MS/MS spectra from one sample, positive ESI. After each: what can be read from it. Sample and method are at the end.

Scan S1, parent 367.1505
over 50% | 120.0808
15 to 50% | 121.0825 180.1013
4 to 15% | 134.0555 175.0851 180.0652 [C9H10NO3+] 200.0704 235.1045 260.0965 313.1188 [C17H17N2O4+ loss of 3 H2O]
up to 4% | 163.0770 178.0513 188.0911 214.0682
Result: Ion formula probably C17H23N2O7+. Class: Carboxylic acids and derivatives. Estimated probability 0.70. It comes off at 4.3 min.
Candidates for C17H22N2O7 [M+H]+, with the chance of each: COC(=O)C(Cc1ccccc1)NC(=O)C(CC(=O)O)NC(C)C(=O)O: 0.22 | not listed: 0.78

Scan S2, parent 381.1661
over 50% | 120.0800 156.0653 [C7H10NO3+]
15 to 50% | 130.0863 [C6H12NO2+] 174.0761 [C7H12NO4+] 180.1041 247.1095 261.1214
4 to 15% | 100.0407 114.0562 132.0812 [C9H10N+] 146.0558 157.0665 163.0761 [C10H11O2+] 187.0915 200.0739 233.1299 262.1270 321.1441 [C16H21N2O5+ loss of C2H4O2]
Result: [M+H]+ of C18H24N2O7; probably COC(=O)C(Cc1ccccc1)NC(=O)C(CC(=O)O)NC(C)CC(=O)O or a near isomer. Class: Carboxylic acids and derivatives. Estimated probability 0.73. It comes off at 4.3 min.
Candidates for C18H24N2O7 [M+H]+, with the chance of each: COC(=O)C(Cc1ccccc1)NC(=O)C(CC(=O)O)NC(C)CC(=O)O: 0.15 | not listed: 0.85

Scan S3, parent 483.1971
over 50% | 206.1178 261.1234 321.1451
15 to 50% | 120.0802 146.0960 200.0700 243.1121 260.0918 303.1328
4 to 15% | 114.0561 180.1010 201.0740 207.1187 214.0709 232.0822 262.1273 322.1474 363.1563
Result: Mass differences fit C6H10O5 to 321.1451, C6H12O6 to 303.1328. Fragments with one fitting formula: 146.0960 C10H12N+. No formula scored well. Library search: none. It comes off at 4.0 min.

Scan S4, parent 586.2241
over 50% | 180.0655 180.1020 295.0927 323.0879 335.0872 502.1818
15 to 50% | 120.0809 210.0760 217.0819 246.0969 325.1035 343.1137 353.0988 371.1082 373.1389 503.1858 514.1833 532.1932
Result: Mass differences fit 3 H2O to 532.1932. No formula scored well. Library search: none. It comes off at 3.8 min.

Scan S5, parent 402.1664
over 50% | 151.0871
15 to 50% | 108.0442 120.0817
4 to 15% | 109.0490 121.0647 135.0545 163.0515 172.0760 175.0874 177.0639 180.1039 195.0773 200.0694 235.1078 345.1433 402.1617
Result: Fragments with one fitting formula: 151.0871 C8H11N2O+, 121.0647 C8H9O+, 108.0442 C6H6NO+. No formula scored well. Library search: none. It comes off at 3.9 min.

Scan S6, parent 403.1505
over 50% | 108.0447 [C6H6NO+] 121.0653 [C8H9O+] 200.0702
15 to 50% | 131.0483 [C9H7O+] 134.0603 [C8H8NO+] 178.0495 [C9H8NO3+] 237.1013 [C15H13N2O+] 260.0919 [C14H14NO4+] 279.1123 [C17H15N2O2+] 297.1224 [C17H17N2O3+] 307.1078 [C18H15N2O3+ loss of C2H8O4] 325.1186 [C18H17N2O4+ loss of C2H6O3] 367.1294 [C20H19N2O5+ loss of 2 H2O]
4 to 15% | 109.0479 146.0594 [C9H8NO+] 158.0600 [C10H8NO+] 163.0765 339.1374
Result: Ion formula probably C20H23N2O7+. Estimated probability 0.51. It comes off at 4.5 min.

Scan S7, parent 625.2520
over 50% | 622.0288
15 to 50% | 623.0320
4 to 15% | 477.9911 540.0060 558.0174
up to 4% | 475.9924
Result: Ion formula probably C36H37N2O8+. Some main peaks are unassigned, so the spectrum may be mixed. It comes off at 4.9 min.

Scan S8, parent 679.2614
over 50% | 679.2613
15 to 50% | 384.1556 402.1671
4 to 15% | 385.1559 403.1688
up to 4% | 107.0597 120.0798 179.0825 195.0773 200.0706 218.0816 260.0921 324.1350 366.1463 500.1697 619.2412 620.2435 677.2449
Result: Mass differences fit C2H4O2 to 619.2412. Fragments with one fitting formula: 107.0597 C6H7N2+. No formula scored well. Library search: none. It comes off at 4.8 min.

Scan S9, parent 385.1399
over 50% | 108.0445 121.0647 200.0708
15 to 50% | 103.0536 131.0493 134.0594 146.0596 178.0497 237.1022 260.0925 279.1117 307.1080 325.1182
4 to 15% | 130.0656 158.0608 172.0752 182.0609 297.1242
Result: Mass differences fit C2H4O2 to 325.1182, C8H13NO5 to 182.0609. Fragments with one fitting formula: 130.0656 C9H8N+, 121.0647 C8H9O+, 108.0445 C6H6NO+, 103.0536 C8H7+. No formula scored well. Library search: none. It comes off at 4.5 min.

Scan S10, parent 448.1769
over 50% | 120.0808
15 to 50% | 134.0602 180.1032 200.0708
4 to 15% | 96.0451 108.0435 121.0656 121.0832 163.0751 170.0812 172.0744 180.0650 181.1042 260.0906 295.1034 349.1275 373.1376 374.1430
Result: Fragments with one fitting formula: 170.0812 C8H12NO3+, 96.0451 C5H6NO+. No formula scored well. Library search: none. It comes off at 4.3 min.

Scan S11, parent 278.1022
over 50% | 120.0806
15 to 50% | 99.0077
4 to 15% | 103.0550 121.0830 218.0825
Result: Fragments with one fitting formula: 99.0077 C4H3O3+. No formula scored well. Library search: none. It comes off at 4.4 min.

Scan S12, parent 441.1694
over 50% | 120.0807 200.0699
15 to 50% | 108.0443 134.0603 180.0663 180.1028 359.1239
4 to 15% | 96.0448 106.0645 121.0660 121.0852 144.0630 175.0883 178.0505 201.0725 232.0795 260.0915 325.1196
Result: Fragments with one fitting formula: 108.0443 C6H6NO+, 106.0645 C7H8N+, 96.0448 C5H6NO+. No formula scored well. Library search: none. It comes off at 4.0 min.

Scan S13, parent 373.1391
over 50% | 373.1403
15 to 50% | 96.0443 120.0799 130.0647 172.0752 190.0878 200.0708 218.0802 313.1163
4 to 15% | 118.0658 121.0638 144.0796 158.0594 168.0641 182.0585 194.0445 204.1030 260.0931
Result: Fragments with one fitting formula: 130.0647 C9H8N+, 118.0658 C8H8N+, 96.0443 C5H6NO+. Commonly read as 130.0647 (indole methylene), though other structures fit. No formula scored well. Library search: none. It comes off at 3.7 min.

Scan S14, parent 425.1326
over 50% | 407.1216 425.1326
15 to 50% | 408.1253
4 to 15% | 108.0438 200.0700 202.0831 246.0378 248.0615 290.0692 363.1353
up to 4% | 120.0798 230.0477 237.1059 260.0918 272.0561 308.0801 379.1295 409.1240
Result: Mass differences fit H2O to 407.1216. Tentative formulas, best first: C20H20F3N2O5+ (score 0.29, explains 74%). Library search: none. It comes off at 4.5 min.

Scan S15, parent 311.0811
over 50% | 156.0768 [C6H10N3O2+ (piece *Nc1cc(OC)nc(OC)n1)]
15 to 50% | 92.0497 [C6H6N+ (piece *c1ccc(N)cc1)] 108.0444 [C6H6NO+] 156.0113 [C6H6NO2S+ (piece *S(=O)(=O)c1ccc(N)cc1)] 311.0811 [C12H15N4O4S+ precursor]
4 to 15% | 154.0610 [C6H8N3O2+ (piece *Nc1cc(OC)nc(OC)n1)] 155.0685 157.0797 173.0590 218.0227 [C6H8N3O4S+ (piece *S(=O)(=O)Nc1cc(OC)nc(OC)n1)] 230.0799 245.1031 [C12H13N4O2+ loss of H2O2S]
up to 4% | 127.0504 141.0531
Result: [M+H]+ of C12H14N4O4S, probably Sulfadimethoxine, COc1cc(NS(=O)(=O)c2ccc(N)cc2)nc(OC)n1. Class: Benzene and substituted derivatives. Estimated probability 0.79. It comes off at 4.4 min.
Candidates for C12H14N4O4S [M+H]+, with the chance of each: Sulfadimethoxine, COc1cc(NS(=O)(=O)c2ccc(N)cc2)nc(OC)n1: 0.79 | sulphamoprine, COc1cc(OC)nc(NS(=O)(=O)c2ccc(N)cc2)n1: 0.09 | Sulfadoxine, COc1ncnc(NS(=O)(=O)c2ccc(N)cc2)c1OC: 0.05 | not listed: 0.07

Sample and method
Source given for the study: food metagenome
MS platform: maXis
Preparation in this study: Standard ethanol extraction; C18 reversed-phase UHPLC on a Bruker maXis Impact, positive-mode LC-MS/MS.
Sample: extract: ethanol; method: C18 RP-UHPLC, positive mode, maXis Impact; material: zero calorie sweetener
Project: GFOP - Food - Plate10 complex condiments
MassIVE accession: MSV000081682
